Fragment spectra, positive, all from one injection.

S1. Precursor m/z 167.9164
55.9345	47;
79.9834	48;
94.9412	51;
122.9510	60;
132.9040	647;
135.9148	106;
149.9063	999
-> Reads as inorganic or metal-containing ion. Estimated probability 0.80. It comes off at 1214 s.

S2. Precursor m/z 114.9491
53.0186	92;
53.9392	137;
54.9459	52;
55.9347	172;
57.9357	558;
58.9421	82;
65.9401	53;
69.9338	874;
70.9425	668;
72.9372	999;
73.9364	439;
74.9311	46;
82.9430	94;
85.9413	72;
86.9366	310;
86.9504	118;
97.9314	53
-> Reads as inorganic or metal-containing ion. Estimated probability 0.80. It comes off at 1226 s.

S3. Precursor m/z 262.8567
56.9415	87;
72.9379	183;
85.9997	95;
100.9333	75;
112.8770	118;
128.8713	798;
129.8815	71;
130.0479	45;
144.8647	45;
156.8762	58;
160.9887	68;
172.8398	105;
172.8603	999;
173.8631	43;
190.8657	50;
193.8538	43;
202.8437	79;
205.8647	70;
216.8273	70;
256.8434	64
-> Reads as inorganic or metal-containing ion. Estimated probability 0.80. It comes off at 1206 s.

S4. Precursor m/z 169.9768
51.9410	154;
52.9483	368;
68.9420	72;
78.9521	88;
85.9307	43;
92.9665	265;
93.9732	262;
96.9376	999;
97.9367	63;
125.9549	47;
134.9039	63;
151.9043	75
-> Reads as inorganic or metal-containing ion. Estimated probability 0.80. It comes off at 1222 s.

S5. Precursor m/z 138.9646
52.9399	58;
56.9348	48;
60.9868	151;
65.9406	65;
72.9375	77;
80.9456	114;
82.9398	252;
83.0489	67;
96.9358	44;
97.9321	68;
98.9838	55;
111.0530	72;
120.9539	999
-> Reads as inorganic or metal-containing ion. Estimated probability 0.80. It comes off at 1225 s.

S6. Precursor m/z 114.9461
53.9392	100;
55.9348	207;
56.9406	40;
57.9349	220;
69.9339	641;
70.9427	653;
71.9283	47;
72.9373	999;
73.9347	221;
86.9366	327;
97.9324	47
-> Reads as inorganic or metal-containing ion. Estimated probability 0.80. It comes off at 1216 s.

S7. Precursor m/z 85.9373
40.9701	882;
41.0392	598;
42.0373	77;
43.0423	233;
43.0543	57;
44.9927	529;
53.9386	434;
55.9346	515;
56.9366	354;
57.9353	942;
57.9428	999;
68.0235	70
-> Reads as inorganic or metal-containing ion. Estimated probability 0.65. It comes off at 1207 s.

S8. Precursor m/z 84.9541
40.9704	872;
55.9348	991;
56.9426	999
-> Reads as inorganic or metal-containing ion. Estimated probability 0.80. It comes off at 1204 s.

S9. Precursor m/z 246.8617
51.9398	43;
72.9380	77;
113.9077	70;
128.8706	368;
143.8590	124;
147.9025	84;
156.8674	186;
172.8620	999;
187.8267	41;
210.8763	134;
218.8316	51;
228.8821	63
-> Reads as inorganic or metal-containing ion. Estimated probability 0.80. It comes off at 1214 s.

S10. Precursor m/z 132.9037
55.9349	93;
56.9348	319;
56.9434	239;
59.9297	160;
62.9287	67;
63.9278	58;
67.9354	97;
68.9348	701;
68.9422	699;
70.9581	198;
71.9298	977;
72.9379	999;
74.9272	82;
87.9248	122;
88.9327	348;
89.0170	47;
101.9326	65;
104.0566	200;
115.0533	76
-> Reads as inorganic or metal-containing ion. Estimated probability 0.65. It comes off at 1224 s.

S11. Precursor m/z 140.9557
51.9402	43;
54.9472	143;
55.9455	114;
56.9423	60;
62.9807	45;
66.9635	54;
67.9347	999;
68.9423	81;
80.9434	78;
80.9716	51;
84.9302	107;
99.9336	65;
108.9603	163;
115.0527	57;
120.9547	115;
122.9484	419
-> Reads as inorganic or metal-containing ion. Estimated probability 0.80. It comes off at 1208 s.

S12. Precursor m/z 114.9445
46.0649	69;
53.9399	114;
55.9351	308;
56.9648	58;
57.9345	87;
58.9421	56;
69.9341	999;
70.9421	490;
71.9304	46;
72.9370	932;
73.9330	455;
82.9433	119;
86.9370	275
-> Reads as inorganic or metal-containing ion. Estimated probability 0.80. It comes off at 1212 s.

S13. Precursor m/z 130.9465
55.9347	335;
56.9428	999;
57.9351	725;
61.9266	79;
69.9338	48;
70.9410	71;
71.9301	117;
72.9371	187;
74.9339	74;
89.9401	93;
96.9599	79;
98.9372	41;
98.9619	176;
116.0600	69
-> Reads as inorganic or metal-containing ion. Estimated probability 0.80. It comes off at 1200 s.

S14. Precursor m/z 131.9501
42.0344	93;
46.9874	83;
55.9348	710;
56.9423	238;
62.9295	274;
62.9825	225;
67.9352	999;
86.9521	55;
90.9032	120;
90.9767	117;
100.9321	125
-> Reads as inorganic or metal-containing ion. Estimated probability 0.80. It comes off at 1218 s.

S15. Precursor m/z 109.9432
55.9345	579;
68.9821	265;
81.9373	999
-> Reads as inorganic or metal-containing ion. Estimated probability 0.80. It comes off at 1221 s.

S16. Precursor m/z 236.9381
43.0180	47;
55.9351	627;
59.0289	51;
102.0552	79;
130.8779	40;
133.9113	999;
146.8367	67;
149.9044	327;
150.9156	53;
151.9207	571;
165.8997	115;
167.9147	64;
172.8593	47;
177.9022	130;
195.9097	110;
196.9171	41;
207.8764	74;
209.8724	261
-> Reads as inorganic or metal-containing ion. Estimated probability 0.80. It comes off at 1227 s.

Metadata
Organism: Homo sapiens
Acquired on: 6545 Q-TOF LC/MS
Sample metadata: method: reversed-phase LC; dose: 5 uL injection
Project: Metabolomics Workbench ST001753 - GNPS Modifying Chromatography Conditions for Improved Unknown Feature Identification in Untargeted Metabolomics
Keywords: GNPS
